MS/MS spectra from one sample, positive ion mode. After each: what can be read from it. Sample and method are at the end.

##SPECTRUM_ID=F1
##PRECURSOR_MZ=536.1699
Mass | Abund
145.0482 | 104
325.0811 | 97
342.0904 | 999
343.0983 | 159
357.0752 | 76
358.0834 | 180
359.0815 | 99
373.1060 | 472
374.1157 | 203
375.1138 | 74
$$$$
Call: Mass differences fit C6H10O5 to 374.1157. Ranked ion formulas (unconfirmed): C25H30NO12+ (score 0.09, explains 96%). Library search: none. Retention 15.1 min.

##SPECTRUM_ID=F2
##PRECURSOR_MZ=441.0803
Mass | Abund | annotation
86.9212 | 102 | 
99.0445 | 105 | C5H7O2+
123.0434 | 254 | C7H7O2+
127.0373 | 118 | 
147.0428 | 99 | C9H7O2+
151.0356 | 105 | 
151.0785 | 128 | 
153.0167 | 999 | C7H5O4+
154.0210 | 107 | 
163.0397 | 191 | C9H7O3+
$$$$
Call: C22H17O10+; most likely C22H16O10 as [M+H]+. No structure assigned. Likely class: Flavonoids. Retention 6.0 min.

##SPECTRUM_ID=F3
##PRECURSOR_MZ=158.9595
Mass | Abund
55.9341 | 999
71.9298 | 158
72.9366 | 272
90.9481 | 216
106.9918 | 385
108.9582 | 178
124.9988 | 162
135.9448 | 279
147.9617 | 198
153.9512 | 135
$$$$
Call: Reads as inorganic or metal-containing ion. Retention 3.7 min.

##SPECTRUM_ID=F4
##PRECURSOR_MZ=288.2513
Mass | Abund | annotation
57.0722 | 146 | 
85.0981 | 130 | 
88.0757 | 999 | C4H10NO+
89.0754 | 124 | 
106.0852 | 227 | C4H12NO2+
123.0424 | 103 | 
126.9808 | 157 | 
151.0398 | 86 | 
227.2010 | 346 | C14H27O2+
228.2042 | 89 | 
$$$$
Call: Tentatively Lauryl diethanolamide, CCCCCCCCCCCC(=O)N(CCO)CCO or a related isomer (C16H33NO3, [M+H]+). Likely class: Fatty Acyls. This scan alone may not settle the call. Retention 12.7 min.
Structure candidates for C16H33NO3 [M+H]+, most likely first: Lauryl diethanolamide, CCCCCCCCCCCC(=O)N(CCO)CCO (0.38) | something else (0.62)

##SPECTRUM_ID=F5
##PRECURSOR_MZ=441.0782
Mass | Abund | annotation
85.0250 | 98 | C2H6NaO2+
139.0405 | 132 | 
139.9563 | 114 | 
147.0445 | 82 | C9H7O2+
153.0176 | 999 | C7H5O4+
179.0325 | 337 | 
191.0691 | 174 | C11H11O3+
255.0915 | 112 | 
271.0611 | 259 | C15H11O5+
338.9651 | 120 | 
$$$$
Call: Ion formula probably C20H18NaO10+. Retention 7.2 min.

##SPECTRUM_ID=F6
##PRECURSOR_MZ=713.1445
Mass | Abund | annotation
123.0447 | 227 | C7H7O2+
139.0394 | 309 | C7H7O3+
153.0201 | 260 | 
247.0601 | 227 | C13H11O5+
255.0628 | 173 | C15H11O4+
283.0581 | 569 | C16H11O5+
284.0665 | 190 | C16H12O5+•
287.0544 | 192 | C15H11O6+
299.0528 | 325 | C16H11O6+
409.0915 | 999 | C22H17O8+
$$$$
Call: C37H29O15+; most likely C37H28O15 as [M+H]+. No structure assigned. Retention 6.0 min.

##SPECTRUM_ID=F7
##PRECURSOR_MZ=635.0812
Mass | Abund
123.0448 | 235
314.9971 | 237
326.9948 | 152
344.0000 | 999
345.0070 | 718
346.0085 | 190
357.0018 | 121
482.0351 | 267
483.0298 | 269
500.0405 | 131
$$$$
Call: Low-mass fragments fit 123.0448 C7H7O2+. Formula: undetermined. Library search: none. Retention 5.5 min.

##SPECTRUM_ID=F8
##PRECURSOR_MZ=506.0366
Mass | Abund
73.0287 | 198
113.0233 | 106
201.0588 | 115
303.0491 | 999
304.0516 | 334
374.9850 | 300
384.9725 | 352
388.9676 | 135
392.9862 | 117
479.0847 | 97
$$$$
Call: Low-mass fragments fit 113.0233 C5H5O3+, 73.0287 C3H5O2+. Formula: undetermined. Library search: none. Retention 7.1 min.

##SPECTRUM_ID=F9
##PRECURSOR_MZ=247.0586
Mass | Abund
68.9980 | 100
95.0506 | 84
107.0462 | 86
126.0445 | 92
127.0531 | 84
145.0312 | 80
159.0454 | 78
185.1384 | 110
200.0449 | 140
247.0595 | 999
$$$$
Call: C13H11O5+; most likely C13H10O5 as [M+H]+. No structure assigned. Retention 6.0 min.

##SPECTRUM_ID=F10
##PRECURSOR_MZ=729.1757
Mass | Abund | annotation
123.0440 | 485 | C7H7O2+
127.0384 | 999 | C6H7O3+
139.0380 | 296 | C7H7O3+
151.0382 | 301 | C8H7O3+
163.0410 | 483 | 
247.0552 | 254 | 
271.0593 | 270 | C15H11O5+
287.0520 | 415 | 
289.0684 | 379 | C15H13O6+
441.1183 | 366 | C23H21O9+
$$$$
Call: C38H33O15+; most likely C38H32O15 as [M+H]+. No structure assigned. This scan alone may not settle the call. Retention 7.5 min.

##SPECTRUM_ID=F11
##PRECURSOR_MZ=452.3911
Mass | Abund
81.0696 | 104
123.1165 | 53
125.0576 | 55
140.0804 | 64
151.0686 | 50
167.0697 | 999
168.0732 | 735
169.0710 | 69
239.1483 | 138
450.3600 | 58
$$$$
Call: Low-mass fragments fit 123.1165 C9H15+, 81.0696 C6H9+. Formula: undetermined. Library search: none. Retention 25.4 min.

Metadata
Sample origin: Nepenthes x ventrata
Mass spectrometer: Bruker Daltonics maXis series
Method: diluted 1:10 injection, positive mode
Treatment: untreated (no prey)
Material: leaf blade
Extract: polar (methanol buffer)
Time: 72 h
Data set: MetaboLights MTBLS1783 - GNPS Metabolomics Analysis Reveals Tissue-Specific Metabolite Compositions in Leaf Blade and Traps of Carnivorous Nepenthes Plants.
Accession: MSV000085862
